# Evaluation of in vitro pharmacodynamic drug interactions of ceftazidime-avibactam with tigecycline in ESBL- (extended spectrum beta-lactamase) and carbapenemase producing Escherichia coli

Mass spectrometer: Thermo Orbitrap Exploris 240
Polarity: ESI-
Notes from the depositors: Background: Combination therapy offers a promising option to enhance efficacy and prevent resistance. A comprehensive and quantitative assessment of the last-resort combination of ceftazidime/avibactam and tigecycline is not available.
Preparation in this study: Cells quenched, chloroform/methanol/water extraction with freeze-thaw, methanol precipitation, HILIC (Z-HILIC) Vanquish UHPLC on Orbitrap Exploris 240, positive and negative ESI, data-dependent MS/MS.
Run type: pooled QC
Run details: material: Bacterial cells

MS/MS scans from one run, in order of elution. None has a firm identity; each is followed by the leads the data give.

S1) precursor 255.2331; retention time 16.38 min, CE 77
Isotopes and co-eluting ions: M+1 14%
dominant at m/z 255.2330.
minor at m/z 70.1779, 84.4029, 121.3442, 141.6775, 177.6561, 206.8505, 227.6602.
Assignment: Ion formula probably C16H31O2-. This scan alone may not settle the call.

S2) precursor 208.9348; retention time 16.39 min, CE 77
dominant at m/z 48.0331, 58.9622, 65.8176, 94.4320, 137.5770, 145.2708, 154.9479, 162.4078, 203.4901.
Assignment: Ion formula probably C5H3Cl2N2OS-. This scan alone may not settle the call. Some main peaks are unassigned, so the spectrum may be mixed.

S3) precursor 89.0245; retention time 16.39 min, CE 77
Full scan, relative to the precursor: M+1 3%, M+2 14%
dominant at m/z 89.0246 [C3H5O3- precursor].
intermediate at m/z 41.0034 [C2HO- (CH4O2 lost)], 43.0190 [C2H3O- (CH2O2 lost)].
minor at m/z 51.7086, 75.7350, 81.4365.
Assignment: Ion formula C3H5O3-; adduct and structure open. Estimated probability 1.00.

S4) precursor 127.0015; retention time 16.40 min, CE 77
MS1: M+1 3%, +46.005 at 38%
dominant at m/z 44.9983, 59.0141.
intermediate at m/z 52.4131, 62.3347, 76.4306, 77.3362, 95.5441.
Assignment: Likely salt cluster ion: C3H4O4Na-. Estimated probability 0.97.

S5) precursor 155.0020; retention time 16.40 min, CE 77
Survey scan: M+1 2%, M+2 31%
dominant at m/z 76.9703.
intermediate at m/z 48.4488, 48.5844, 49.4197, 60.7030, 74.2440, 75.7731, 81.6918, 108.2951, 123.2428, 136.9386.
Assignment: Ion formula probably C3H7O5S-. This scan alone may not settle the call.

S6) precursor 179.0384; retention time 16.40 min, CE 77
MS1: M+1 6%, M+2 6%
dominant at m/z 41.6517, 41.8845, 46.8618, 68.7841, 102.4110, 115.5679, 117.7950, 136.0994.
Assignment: Ion formula probably C6H11O4S-. This scan alone may not settle the call. Some main peaks are unassigned, so the spectrum may be mixed.

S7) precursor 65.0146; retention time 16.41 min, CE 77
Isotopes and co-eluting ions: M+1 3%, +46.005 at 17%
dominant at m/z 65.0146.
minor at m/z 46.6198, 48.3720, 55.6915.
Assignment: Ion formula C3HN2-; adduct and structure open. This scan alone may not settle the call.

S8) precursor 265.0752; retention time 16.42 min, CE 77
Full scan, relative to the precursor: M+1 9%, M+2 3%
dominant at m/z 59.0141 [C2H3O2-].
intermediate at m/z 63.3532, 96.9608 [HO4S- (C10H16O2 lost)], 128.4575, 129.4653.
Assignment: Ion formula probably C10H17O6S-. This scan alone may not settle the call. Estimated probability 0.87.

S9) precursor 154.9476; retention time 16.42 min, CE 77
dominant at m/z 154.9474 [C2H3O4S2- precursor].
intermediate at m/z 76.9703 [CHO2S- (CH2O2S lost)].
minor at m/z 60.5788, 96.9609 [HO4S- (C2H2S lost)].
Assignment: Ion formula probably C2H3O4S2-. This scan alone may not settle the call. Estimated probability 0.86. The spectrum may be mixed.

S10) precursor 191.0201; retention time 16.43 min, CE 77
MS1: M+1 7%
dominant at m/z 87.0093 [C3H3O3- (C3H4O4 lost)], 111.0085 [C5H3O3- (CH4O4 lost)].
intermediate at m/z 61.9151, 67.2196, 90.3538, 91.7403.
Assignment: [M-H]- of C6H8O7; a weak lead is Citric acid, O=C(O)CC(O)(CC(=O)O)C(=O)O or something close to it. Estimated probability 0.52.
Ranked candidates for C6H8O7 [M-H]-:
Citric acid, O=C(O)CC(O)(CC(=O)O)C(=O)O, p=0.36
Glucaro-1,4-lactone, O=C1OC(C(O)C(=O)O)C(O)C1O, p=0.13
4,5-dehydro-glucuronic acid, O=C(O)C1=C(O)C(O)C(O)C(O)O1, p=0.06
something else, p=0.45

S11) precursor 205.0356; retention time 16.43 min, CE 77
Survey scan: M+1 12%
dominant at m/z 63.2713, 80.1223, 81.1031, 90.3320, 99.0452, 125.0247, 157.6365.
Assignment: C7H9O7-; most likely C7H10O7 as [M-H]-. No structure assigned. Some main peaks are unassigned, so the spectrum may be mixed.

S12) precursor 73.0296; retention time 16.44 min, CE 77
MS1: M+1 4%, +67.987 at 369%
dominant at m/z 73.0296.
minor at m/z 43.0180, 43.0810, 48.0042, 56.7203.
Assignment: Ion formula C3H5O2-; adduct and structure open. May be an in-source fragment.

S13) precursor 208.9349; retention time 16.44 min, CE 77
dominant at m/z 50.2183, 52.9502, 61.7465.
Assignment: Ion formula probably C5H3Cl2N2OS-. This scan alone may not settle the call. Some main peaks are unassigned, so the spectrum may be mixed.

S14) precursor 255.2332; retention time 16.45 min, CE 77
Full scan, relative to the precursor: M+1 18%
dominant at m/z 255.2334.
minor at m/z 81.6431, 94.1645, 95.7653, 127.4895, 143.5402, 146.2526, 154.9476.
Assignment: Ion formula C16H31O2-; adduct and structure open. This scan alone may not settle the call.

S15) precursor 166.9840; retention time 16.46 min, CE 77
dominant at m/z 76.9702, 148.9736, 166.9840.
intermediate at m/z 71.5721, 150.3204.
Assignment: Likely inorganic or metal-containing ion. Estimated probability 0.80.

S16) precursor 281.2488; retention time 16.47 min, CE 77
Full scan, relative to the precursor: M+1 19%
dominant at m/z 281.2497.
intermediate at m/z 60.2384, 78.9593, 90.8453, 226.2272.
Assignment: Ion formula C18H33O2-; adduct and structure open. This scan alone may not settle the call.

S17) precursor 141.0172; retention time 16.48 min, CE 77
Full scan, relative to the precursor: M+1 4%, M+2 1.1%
dominant at m/z 59.0140 [C2H3O2- (C2H3NaO2 lost)].
Assignment: Ion formula probably C4H6NaO4-. This ion alone may not settle the call. Estimated probability 0.81.

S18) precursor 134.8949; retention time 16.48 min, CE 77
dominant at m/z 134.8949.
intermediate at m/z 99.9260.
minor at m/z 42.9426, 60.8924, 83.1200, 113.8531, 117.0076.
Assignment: Likely inorganic or metal-containing ion. Estimated probability 0.65.

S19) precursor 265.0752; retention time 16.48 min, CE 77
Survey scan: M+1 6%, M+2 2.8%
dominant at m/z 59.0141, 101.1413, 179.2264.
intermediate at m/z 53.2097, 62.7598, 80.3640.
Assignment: Ion formula C10H17O6S-; adduct and structure open. This scan alone may not settle the call. Some main peaks are unassigned, so the spectrum may be mixed.
